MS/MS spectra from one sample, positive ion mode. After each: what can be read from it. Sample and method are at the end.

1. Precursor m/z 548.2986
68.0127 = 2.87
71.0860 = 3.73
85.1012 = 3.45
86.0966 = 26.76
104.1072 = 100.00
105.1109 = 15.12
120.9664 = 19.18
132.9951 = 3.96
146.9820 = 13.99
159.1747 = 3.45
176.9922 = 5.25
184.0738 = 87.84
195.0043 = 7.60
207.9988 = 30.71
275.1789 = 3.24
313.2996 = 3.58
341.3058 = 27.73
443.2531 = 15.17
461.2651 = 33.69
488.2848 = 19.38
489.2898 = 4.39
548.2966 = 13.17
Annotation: Tentatively the lipid LPS 18:0 (C24H48NO9P, [M+Na]+). RT = 429 s.
Fragment ions: 548.2966 C24H48NNaO9P+ (precursor); 443.2531 C21H41NaO6P+; 341.3058 C21H41O3+; 207.9988 C3H8NNaO6P+; 176.9922 C3H7NaO5P+; 146.9820 C2H5NaO4P+; 104.1072 C5H14NO+; 86.0966 C5H12N+

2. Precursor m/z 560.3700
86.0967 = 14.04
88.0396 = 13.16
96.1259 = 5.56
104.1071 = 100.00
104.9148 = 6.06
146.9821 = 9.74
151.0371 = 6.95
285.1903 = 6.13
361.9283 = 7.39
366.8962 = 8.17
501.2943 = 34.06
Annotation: Probably LPC 19:0, C27H56NO7P, as [M+Na]+. RT = 427 s.
Fragment ions: 501.2943 C24H47NaO7P+ (loss of C3H9N); 146.9821 C2H5NaO4P+; 104.1071 C5H14NO+; 88.0396 C3H6NO2+; 86.0967 C5H12N+

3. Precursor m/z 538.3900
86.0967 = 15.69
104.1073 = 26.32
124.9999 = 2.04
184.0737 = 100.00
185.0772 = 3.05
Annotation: Tentatively the lipid LPC 19:0 (C27H56NO7P, [M+H]+). RT = 420 s.
Fragment ions: 184.0737 C5H15NO4P+; 104.1073 C5H14NO+; 86.0967 C5H12N+

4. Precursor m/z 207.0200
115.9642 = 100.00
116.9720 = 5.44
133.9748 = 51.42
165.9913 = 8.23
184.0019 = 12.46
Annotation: Reads as inorganic or metal-containing ion. A better scan would help confirm this. RT = 421 s

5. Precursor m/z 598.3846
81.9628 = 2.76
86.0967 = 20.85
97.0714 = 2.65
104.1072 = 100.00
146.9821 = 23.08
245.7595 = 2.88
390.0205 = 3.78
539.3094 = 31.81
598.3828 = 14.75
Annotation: Probably PC O-22:2, C30H58NO7P, as [M+Na]+. RT = 428 s.
Fragment ions: 598.3828 C30H58NNaO7P+ (precursor); 146.9821 C2H5NaO4P+; 104.1072 C5H14NO+; 86.0967 C5H12N+

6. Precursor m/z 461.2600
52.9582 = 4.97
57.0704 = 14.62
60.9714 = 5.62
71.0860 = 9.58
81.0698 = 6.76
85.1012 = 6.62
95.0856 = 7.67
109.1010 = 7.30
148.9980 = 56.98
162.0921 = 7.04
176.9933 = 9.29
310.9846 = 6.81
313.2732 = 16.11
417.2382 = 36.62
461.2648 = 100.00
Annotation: Low-mass fragments fit 109.1010 C8H13+, 95.0856 C7H11+, 85.1012 C6H13+, 81.0698 C6H9+, 71.0860 C5H11+, 57.0704 C4H9+. No confident formula. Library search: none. RT = 433 s

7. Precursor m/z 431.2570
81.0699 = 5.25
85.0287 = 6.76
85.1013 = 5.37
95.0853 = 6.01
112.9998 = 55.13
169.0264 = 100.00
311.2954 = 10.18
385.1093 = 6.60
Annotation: Low-mass fragments fit 95.0853 C7H11+, 85.1013 C6H13+, 85.0287 C4H5O2+, 81.0699 C6H9+. Ranked ion formulas (unconfirmed): C22H40O6P+, score 0.27. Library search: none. RT = 430 s

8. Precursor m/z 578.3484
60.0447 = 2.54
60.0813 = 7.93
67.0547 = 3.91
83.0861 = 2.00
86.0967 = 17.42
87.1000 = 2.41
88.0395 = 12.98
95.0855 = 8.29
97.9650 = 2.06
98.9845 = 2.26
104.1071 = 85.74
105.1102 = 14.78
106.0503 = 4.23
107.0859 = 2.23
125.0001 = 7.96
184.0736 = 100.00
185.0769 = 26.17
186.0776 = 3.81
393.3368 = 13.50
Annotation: Probably PC 20:2;O, C28H52NO9P, as [M+H]+. RT = 426 s.
Fragment ions: 393.3368 C25H45O3+; 184.0736 C5H15NO4P+; 125.0001 C2H6O4P+; 106.0503 C3H8NO3+; 104.1071 C5H14NO+; 95.0855 C7H11+; 88.0395 C3H6NO2+; 86.0967 C5H12N+; 60.0813 C3H10N+

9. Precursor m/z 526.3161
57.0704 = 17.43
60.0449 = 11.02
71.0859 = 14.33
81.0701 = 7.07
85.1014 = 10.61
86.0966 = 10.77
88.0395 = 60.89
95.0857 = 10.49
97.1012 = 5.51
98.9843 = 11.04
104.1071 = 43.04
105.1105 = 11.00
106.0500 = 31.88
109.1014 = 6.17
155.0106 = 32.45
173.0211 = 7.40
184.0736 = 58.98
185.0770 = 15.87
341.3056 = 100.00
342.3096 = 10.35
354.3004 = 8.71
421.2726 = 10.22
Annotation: Tentatively the lipid LPS 18:0 (C24H48NO9P, [M+H]+). RT = 425 s.
Fragment ions: 421.2726 C21H42O6P+; 354.3004 C21H40NO3+; 341.3056 C21H41O3+; 184.0736 C5H15NO4P+; 173.0211 C3H10O6P+; 155.0106 C3H8O5P+; 109.1014 C8H13+; 106.0500 C3H8NO3+; 104.1071 C5H14NO+; 98.9843 H4O4P+; 97.1012 C7H13+; 95.0857 C7H11+; 88.0395 C3H6NO2+; 86.0966 C5H12N+; 85.1014 C6H13+; 81.0701 C6H9+; 71.0859 C5H11+; 60.0449 C2H6NO+; 57.0704 C4H9+

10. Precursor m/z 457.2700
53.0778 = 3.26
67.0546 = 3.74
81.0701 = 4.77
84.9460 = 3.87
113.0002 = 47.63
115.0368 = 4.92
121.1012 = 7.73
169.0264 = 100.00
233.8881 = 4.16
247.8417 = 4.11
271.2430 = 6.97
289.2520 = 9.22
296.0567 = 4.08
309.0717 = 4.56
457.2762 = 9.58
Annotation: C22H43NaO6P+; most likely C22H43O6P as [M+Na]+. No structure assigned. This ion alone may not settle the call. RT = 421 s.
Fragment ions: 289.2520 C20H33O+; 271.2430 C20H31+; 121.1012 C9H13+; 115.0368 C3H8NaO3+; 81.0701 C6H9+

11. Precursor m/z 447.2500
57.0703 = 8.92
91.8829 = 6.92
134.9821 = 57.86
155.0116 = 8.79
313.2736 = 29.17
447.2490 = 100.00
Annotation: C20H41NaO7P+; most likely C20H41O7P as [M+Na]+. No structure assigned. A better scan would help confirm this. RT = 418 s.
Chance of each structure for C20H41O7P [M+Na]+: CCCCCCCCCCCCCCCC(=O)OCC(O)COP(=O)(O)OC: 50%; CCCCCCCCCCCCCCCC(=O)OC(CO)COP(=O)(O)OC (in silico): 3%; none of these: 47%
Fragment ions: 447.2490 C20H41NaO7P+ (precursor); 313.2736 C19H37O3+; 134.9821 CH5NaO4P+; 57.0703 C4H9+

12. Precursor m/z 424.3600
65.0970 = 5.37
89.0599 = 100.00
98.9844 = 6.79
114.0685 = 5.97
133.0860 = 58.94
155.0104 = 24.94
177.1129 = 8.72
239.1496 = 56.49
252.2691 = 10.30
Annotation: Low-mass fragments fit 133.0860 C6H13O3+, 89.0599 C4H9O2+. No confident formula. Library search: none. RT = 415 s

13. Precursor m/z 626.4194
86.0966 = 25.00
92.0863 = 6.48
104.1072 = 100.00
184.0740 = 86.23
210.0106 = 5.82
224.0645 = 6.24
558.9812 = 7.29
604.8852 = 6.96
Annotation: Probably LPC 26:5, C34H60NO7P, as [M+H]+. RT = 431 s.
Fragment ions: 184.0740 C5H15NO4P+; 104.1072 C5H14NO+; 86.0966 C5H12N+

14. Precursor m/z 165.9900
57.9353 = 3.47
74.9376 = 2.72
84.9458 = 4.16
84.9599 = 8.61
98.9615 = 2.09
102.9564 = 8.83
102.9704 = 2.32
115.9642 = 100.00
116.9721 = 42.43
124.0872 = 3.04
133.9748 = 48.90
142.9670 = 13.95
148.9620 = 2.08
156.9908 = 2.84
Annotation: Reads as inorganic or metal-containing ion. RT = 426 s

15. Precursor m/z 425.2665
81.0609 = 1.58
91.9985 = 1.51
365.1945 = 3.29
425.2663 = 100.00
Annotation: Ion formula probably C20H42O7P+. A better scan would help confirm this. RT = 432 s

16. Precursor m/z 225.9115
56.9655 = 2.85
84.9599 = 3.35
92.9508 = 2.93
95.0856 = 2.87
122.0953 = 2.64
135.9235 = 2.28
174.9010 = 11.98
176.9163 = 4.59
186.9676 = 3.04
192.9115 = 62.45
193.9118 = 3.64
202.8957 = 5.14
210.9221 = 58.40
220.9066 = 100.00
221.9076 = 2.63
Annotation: Reads as inorganic or metal-containing ion. RT = 422 s

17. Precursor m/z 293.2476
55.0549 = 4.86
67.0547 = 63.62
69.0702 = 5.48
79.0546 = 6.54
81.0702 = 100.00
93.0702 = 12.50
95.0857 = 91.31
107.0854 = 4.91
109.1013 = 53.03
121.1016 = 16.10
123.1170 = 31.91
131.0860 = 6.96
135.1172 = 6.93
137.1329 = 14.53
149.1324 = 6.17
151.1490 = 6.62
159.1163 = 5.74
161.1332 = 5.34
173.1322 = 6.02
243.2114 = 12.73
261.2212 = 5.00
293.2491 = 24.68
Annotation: Tentatively the lipid FA 18:3 methyl ester (C19H32O2, [M+H]+). RT = 431 s.
Fragment ions: 293.2491 C19H33O2+ (precursor); 261.2212 C18H29O+ (loss of CH4O); 243.2114 C18H27+ (loss of CH6O2); 161.1332 C12H17+; 159.1163 C12H15+; 151.1490 C11H19+; 149.1324 C11H17+; 137.1329 C10H17+; 135.1172 C10H15+; 131.0860 C10H11+; 123.1170 C9H15+; 121.1016 C9H13+; 109.1013 C8H13+; 107.0854 C8H11+; 95.0857 C7H11+; 93.0702 C7H9+; 81.0702 C6H9+; 79.0546 C6H7+; 69.0702 C5H9+; 67.0547 C5H7+; 55.0549 C4H7+

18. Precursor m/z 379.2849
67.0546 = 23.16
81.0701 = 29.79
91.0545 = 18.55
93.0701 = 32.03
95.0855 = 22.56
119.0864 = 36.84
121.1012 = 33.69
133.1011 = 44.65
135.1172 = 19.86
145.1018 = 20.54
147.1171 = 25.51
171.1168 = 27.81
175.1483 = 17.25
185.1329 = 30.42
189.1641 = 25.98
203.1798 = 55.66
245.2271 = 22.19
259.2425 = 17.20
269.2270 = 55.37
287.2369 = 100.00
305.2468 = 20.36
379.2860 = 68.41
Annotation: C23H39O4+; most likely C23H38O4 as [M+H]+. No structure assigned. Class: Glycerolipids. RT = 433 s.
Fragment ions: 379.2860 C23H39O4+ (precursor); 305.2468 C20H33O2+ (loss of C3H6O2); 287.2369 C20H31O+ (loss of C3H8O3); 269.2270 C20H29+; 259.2425 C19H31+; 245.2271 C18H29+; 203.1798 C15H23+; 189.1641 C14H21+; 185.1329 C14H17+; 175.1483 C13H19+; 171.1168 C13H15+; 147.1171 C11H15+; 145.1018 C11H13+; 135.1172 C10H15+; 133.1011 C10H13+; 121.1012 C9H13+; 119.0864 C9H11+; 95.0855 C7H11+; 93.0701 C7H9+; 91.0545 C7H7+; 81.0701 C6H9+; 67.0546 C5H7+

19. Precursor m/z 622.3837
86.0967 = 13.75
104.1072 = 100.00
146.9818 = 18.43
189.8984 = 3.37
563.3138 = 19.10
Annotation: Tentatively the lipid LPC 24:4 (C32H58NO7P, [M+Na]+). RT = 417 s.
Fragment ions: 563.3138 C29H49NaO7P+ (loss of C3H9N); 146.9818 C2H5NaO4P+; 104.1072 C5H14NO+; 86.0967 C5H12N+

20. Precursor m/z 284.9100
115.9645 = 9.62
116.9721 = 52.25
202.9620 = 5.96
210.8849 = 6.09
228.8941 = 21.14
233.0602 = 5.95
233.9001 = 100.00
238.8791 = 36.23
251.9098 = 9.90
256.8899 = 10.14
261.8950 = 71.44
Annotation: Reads as inorganic or metal-containing ion. RT = 428 s

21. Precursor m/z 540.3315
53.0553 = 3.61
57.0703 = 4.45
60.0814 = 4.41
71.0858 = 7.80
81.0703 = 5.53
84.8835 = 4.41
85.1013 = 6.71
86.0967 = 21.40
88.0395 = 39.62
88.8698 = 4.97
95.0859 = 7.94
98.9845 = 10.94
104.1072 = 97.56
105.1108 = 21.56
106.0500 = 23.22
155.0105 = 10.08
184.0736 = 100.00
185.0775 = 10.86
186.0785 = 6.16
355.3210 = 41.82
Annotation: Tentatively the lipid LPS 19:0 (C25H50NO9P, [M+H]+). RT = 428 s.
Fragment ions: 355.3210 C22H43O3+; 184.0736 C5H15NO4P+; 155.0105 C3H8O5P+; 106.0500 C3H8NO3+; 104.1072 C5H14NO+; 98.9845 H4O4P+; 95.0859 C7H11+; 88.0395 C3H6NO2+; 86.0967 C5H12N+; 85.1013 C6H13+; 81.0703 C6H9+; 71.0858 C5H11+; 60.0814 C3H10N+; 57.0703 C4H9+

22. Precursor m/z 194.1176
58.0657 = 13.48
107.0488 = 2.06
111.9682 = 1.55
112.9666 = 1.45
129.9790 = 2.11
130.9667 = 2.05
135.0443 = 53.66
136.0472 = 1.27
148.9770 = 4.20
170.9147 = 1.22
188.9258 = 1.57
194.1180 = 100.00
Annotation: Tentatively (4-carboxyphenyl)methyl-trimethylazanium, C[N+](C)(C)Cc1ccc(C(=O)O)cc1 (C11H16NO2, [M]+). RT = 423 s.
Chance of each structure for C11H16NO2 [M]+: (4-carboxyphenyl)methyl-trimethylazanium, C[N+](C)(C)Cc1ccc(C(=O)O)cc1: 57%; (3-carboxyphenyl)methyl-trimethylazanium, C[N+](C)(C)Cc1cccc(C(=O)O)c1: 6%; none of these: 37%
Fragment ions: 194.1180 C11H16NO2+ (precursor); 135.0443 C8H7O2+ (loss of C3H9N); 58.0657 C3H8N+

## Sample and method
Species: Mus musculus
Acquired on: Q Exactive
Method: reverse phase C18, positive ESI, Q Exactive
Extract: methanol-water (1:1)
Data set: ABX 3D Mouse Plates 1-16
